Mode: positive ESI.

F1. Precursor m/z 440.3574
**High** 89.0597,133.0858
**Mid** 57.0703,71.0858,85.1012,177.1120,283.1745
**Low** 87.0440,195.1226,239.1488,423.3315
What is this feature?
[M+NH4]+ of C22H46O7; a weak lead is CCCCCCCCCCOCCOCCOCCOCCOCCOCCO or something close to it. It comes off at 6.1 min.
Assigned peaks: 57.0703: C4H9+; 71.0858: C5H11+; 85.1012: C6H13+; 89.0597: C4H9O2+; 177.1120: C8H17O4+; 283.1745: C12H27O7+; 423.3315: C22H47O7+ (NH3 lost)
Possible structures for C22H46O7 [M+NH4]+ (probability): CCCCCCCCCCOCCOCCOCCOCCOCCOCCO (0.64); CC(C)CCCCCCCOCCOCCOCCOCCOCCOCCO (0.06); none of these (0.30)

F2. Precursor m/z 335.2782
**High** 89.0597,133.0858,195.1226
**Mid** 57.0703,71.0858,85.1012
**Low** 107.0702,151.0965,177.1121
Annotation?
[M+H]+ of C18H38O5; a weak lead is 2-[2-[2-(2-decoxyethoxy)ethoxy]ethoxy]ethanol, CCCCCCCCCCOCCOCCOCCOCCO or something close to it. Likely class: Organooxygen compounds. It comes off at 6.1 min.
Assigned peaks: 57.0703: C4H9+; 71.0858: C5H11+; 85.1012: C6H13+; 107.0702: C4H11O3+; 151.0965: C6H15O4+; 195.1226: C8H19O5+
Possible structures for C18H38O5 [M+H]+ (probability): 2-[2-[2-(2-decoxyethoxy)ethoxy]ethoxy]ethanol, CCCCCCCCCCOCCOCCOCCOCCO (0.70); none of these (0.30)

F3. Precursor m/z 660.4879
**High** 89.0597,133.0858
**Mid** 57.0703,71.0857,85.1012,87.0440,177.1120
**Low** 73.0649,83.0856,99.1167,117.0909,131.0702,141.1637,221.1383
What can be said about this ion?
[M+NH4]+ of C32H66O12; a weak lead is CCCCCCCCCCOCCOCCOCCOCCOCCOCCOCCOCCOCCOCCOCCO or something close to it. It comes off at 6.1 min.
Assigned peaks: 57.0703: C4H9+; 71.0857: C5H11+; 73.0649: C4H9O+; 85.1012: C6H13+; 87.0440: C4H7O2+; 89.0597: C4H9O2+; 117.0909: C6H13O2+; 177.1120: C8H17O4+
Possible structures for C32H66O12 [M+NH4]+ (probability): CCCCCCCCCCOCCOCCOCCOCCOCCOCCOCCOCCOCCOCCOCCO (0.61); none of these (0.39)

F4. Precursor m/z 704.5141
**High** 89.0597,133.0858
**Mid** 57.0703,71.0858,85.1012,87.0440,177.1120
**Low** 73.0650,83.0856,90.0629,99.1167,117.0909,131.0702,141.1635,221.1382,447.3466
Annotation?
[M+NH4]+ of C34H70O13; a weak lead is CCCCCCCCCCOCCOCCOCCOCCOCCOCCOCCOCCOCCOCCOCCOCCO or something close to it. Likely class: Organooxygen compounds. It comes off at 6.1 min.
Assigned peaks: 57.0703: C4H9+; 71.0858: C5H11+; 73.0650: C4H9O+; 85.1012: C6H13+; 87.0440: C4H7O2+; 89.0597: C4H9O2+; 117.0909: C6H13O2+; 177.1120: C8H17O4+
Possible structures for C34H70O13 [M+NH4]+ (probability): CCCCCCCCCCOCCOCCOCCOCCOCCOCCOCCOCCOCCOCCOCCOCCO (0.58); none of these (0.42)

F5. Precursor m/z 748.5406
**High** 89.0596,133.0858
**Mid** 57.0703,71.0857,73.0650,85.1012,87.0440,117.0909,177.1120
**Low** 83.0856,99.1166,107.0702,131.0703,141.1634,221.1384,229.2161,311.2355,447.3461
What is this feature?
[M+NH4]+ of C36H74O14; a weak lead is CCCCCCCCCCOCCOCCOCCOCCOCCOCCOCCOCCOCCOCCOCCOCCOCCO or something close to it. It comes off at 6.1 min.
Assigned peaks: 57.0703: C4H9+; 71.0857: C5H11+; 73.0650: C4H9O+; 85.1012: C6H13+; 87.0440: C4H7O2+; 89.0596: C4H9O2+; 117.0909: C6H13O2+; 177.1120: C8H17O4+
Possible structures for C36H74O14 [M+NH4]+ (probability): CCCCCCCCCCOCCOCCOCCOCCOCCOCCOCCOCCOCCOCCOCCOCCOCCO (0.60); none of these (0.40)

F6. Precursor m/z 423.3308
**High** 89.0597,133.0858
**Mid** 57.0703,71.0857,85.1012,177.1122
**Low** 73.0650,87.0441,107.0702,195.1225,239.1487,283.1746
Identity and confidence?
[M+H]+ of C22H46O7; a weak lead is CCCCCCCCCCOCCOCCOCCOCCOCCOCCO or something close to it. It comes off at 6.1 min.
Assigned peaks: 57.0703: C4H9+; 71.0857: C5H11+; 85.1012: C6H13+; 89.0597: C4H9O2+; 177.1122: C8H17O4+; 283.1746: C12H27O7+
Possible structures for C22H46O7 [M+H]+ (probability): CCCCCCCCCCOCCOCCOCCOCCOCCOCCO (0.60); none of these (0.40)

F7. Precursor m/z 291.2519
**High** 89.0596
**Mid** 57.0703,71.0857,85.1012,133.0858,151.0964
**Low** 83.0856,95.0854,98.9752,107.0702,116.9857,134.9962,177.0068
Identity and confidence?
[M+H]+ of C16H34O4; a weak lead is 2-[2-(2-decoxyethoxy)ethoxy]ethanol, CCCCCCCCCCOCCOCCOCCO or something close to it. Likely class: Organooxygen compounds. It comes off at 6.1 min.
Assigned peaks: 57.0703: C4H9+; 71.0857: C5H11+; 85.1012: C6H13+; 107.0702: C4H11O3+; 151.0964: C6H15O4+
Possible structures for C16H34O4 [M+H]+ (probability): 2-[2-(2-decoxyethoxy)ethoxy]ethanol, CCCCCCCCCCOCCOCCOCCO (0.53); 2-[2-(2-decan-2-yloxyethoxy)ethoxy]ethanol, CCCCCCCCC(C)OCCOCCOCCO (0.04); none of these (0.43)

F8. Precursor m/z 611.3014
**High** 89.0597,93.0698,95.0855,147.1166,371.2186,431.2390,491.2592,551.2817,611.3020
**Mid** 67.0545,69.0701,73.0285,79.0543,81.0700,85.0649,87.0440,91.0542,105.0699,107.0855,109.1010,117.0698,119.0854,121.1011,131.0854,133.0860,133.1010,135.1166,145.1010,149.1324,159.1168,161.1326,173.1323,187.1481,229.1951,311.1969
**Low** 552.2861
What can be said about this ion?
Formula candidates: C26H47N2O14+ 0.21. Precursor loses C2H4O2 to 551.2817, C6H12O6 to 431.2390. Low-mass fragments fit 173.1323 C13H17+, 161.1326 C12H17+, 159.1168 C12H15+, 149.1324 C11H17+, 147.1166 C11H15+, 145.1010 C11H13+, 135.1166 C10H15+, 131.0854 C10H11+, 121.1011 C9H13+, 119.0854 C9H11+, 117.0698 C9H9+, 109.1010 C8H13+, 107.0855 C8H11+, 105.0699 C8H9+, 95.0855 C7H11+, 93.0698 C7H9+, 91.0542 C7H7+, 89.0597 C4H9O2+, 87.0440 C4H7O2+, 85.0649 C5H9O+, 81.0700 C6H9+, 79.0543 C6H7+, 73.0285 C3H5O2+, 69.0701 C5H9+, 67.0545 C5H7+. Possible markers: 91.0542 (benzyl or tropylium), 89.0597 (polyethylene glycol unit). It comes off at 6.1 min.

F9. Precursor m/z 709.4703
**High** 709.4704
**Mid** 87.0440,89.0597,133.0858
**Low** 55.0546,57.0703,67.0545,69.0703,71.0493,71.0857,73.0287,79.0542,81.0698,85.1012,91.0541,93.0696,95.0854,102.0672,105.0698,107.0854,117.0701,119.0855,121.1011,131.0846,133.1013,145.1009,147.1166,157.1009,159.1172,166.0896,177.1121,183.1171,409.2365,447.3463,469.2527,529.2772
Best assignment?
Ion C34H70NaO13+, likely [M+Na]+ of C34H70O13; structure open. Another ion of the same compound would help confirm this. It comes off at 6.2 min.
Assigned peaks: 55.0546: C4H7+; 57.0703: C4H9+; 67.0545: C5H7+; 69.0703: C5H9+; 71.0493: C4H7O+; 71.0857: C5H11+; 73.0287: C3H5O2+; 79.0542: C6H7+; 81.0698: C6H9+; 85.1012: C6H13+; 87.0440: C4H7O2+; 89.0597: C4H9O2+; 91.0541: C7H7+; 93.0696: C7H9+; 95.0854: C7H11+; 105.0698: C8H9+; 107.0854: C8H11+; 117.0701: C9H9+; 119.0855: C9H11+; 121.1011: C9H13+; 131.0846: C10H11+; 145.1009: C11H13+; 147.1166: C11H15+; 157.1009: C12H13+; 159.1172: C12H15+; 177.1121: C8H17O4+; 183.1171: C14H15+; 709.4704: C34H70NaO13+ (precursor)

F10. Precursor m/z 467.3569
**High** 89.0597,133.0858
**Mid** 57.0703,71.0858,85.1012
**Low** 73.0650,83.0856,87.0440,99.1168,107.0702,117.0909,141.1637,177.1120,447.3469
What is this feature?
[M+H]+ of C24H50O8; a weak lead is CCCCCCCCCCOCCOCCOCCOCCOCCOCCOCCO or something close to it. Likely class: Organooxygen compounds. It comes off at 6.2 min.
Assigned peaks: 57.0703: C4H9+; 71.0858: C5H11+; 73.0650: C4H9O+; 85.1012: C6H13+; 89.0597: C4H9O2+; 117.0909: C6H13O2+; 177.1120: C8H17O4+
Possible structures for C24H50O8 [M+H]+ (probability): CCCCCCCCCCOCCOCCOCCOCCOCCOCCOCCO (0.55); none of these (0.45)

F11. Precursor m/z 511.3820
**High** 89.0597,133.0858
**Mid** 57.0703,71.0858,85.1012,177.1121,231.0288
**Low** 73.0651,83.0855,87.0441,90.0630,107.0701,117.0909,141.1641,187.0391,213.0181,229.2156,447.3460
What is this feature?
[M+H]+ of C26H54O9; a weak lead is CCCCCCCCCCOCCOCCOCCOCCOCCOCCOCCOCCO or something close to it. It comes off at 6.2 min.
Assigned peaks: 57.0703: C4H9+; 71.0858: C5H11+; 73.0651: C4H9O+; 85.1012: C6H13+; 87.0441: C4H7O2+; 89.0597: C4H9O2+; 117.0909: C6H13O2+; 177.1121: C8H17O4+
Possible structures for C26H54O9 [M+H]+ (probability): CCCCCCCCCCOCCOCCOCCOCCOCCOCCOCCOCCO (0.62); none of these (0.38)

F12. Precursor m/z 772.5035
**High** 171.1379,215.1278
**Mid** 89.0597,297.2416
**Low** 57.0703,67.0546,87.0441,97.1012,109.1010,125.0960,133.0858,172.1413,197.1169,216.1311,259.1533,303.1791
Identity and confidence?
Low-mass fragments fit 171.1379 C10H19O2+, 89.0597 C4H9O2+. It comes off at 6.2 min.

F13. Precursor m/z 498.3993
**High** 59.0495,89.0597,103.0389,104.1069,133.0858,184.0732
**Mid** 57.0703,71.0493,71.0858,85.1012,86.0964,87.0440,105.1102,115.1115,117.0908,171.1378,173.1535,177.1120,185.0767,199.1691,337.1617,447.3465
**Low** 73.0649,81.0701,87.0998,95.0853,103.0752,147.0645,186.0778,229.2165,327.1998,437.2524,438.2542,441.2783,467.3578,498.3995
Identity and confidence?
Low-mass fragments fit 117.0908 C6H13O2+, 104.1069 C5H14NO+, 103.0752 C5H11O2+, 103.0389 C4H7O3+, 95.0853 C7H11+, 89.0597 C4H9O2+, 87.0440 C4H7O2+, 86.0964 C5H12N+, 85.1012 C6H13+, 73.0649 C4H9O+, 71.0858 C5H11+, 71.0493 C4H7O+, 59.0495 C3H7O+, 57.0703 C4H9+. Possible markers: 104.1069 (choline), 89.0597 (polyethylene glycol unit). It comes off at 6.2 min.

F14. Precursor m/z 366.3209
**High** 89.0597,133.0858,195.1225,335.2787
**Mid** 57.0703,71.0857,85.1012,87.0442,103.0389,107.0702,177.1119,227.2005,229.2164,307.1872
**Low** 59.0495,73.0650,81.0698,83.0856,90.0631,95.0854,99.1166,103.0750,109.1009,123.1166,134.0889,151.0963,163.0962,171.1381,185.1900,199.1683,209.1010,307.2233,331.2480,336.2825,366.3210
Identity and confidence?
Ion C19H44NO5+, likely [M+NH4]+ of C19H40O5; structure open. It comes off at 6.2 min.
Assigned peaks: 57.0703: C4H9+; 59.0495: C3H7O+; 71.0857: C5H11+; 85.1012: C6H13+; 87.0442: C4H7O2+; 95.0854: C7H11+; 103.0389: C4H7O3+; 107.0702: C4H11O3+; 109.1009: C8H13+; 151.0963: C6H15O4+; 163.0962: C7H15O4+; 195.1225: C8H19O5+; 199.1683: C12H23O2+; 335.2787: C18H39O5+ (CH5N lost); 366.3210: C19H44NO5+ (precursor)
Possible structures for C19H40O5 [M+NH4]+ (probability): 2-[2-[2-(2-undecoxyethoxy)ethoxy]ethoxy]ethanol, CCCCCCCCCCCOCCOCCOCCOCCO (0.12); none of these (0.88)

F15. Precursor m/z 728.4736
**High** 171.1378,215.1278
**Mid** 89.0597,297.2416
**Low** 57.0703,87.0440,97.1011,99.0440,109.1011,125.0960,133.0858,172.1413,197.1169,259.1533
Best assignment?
Formula candidates: C42H66NO9+ 0.43. Low-mass fragments fit 171.1378 C10H19O2+, 89.0597 C4H9O2+. It comes off at 6.2 min.

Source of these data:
Organism or sample type: Homo sapiens
Mass spectrometer: Q Exactive
Study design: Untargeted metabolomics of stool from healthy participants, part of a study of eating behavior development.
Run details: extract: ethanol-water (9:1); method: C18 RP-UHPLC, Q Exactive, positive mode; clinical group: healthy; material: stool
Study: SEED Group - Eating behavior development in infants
Tags: Metabolomics
Accession: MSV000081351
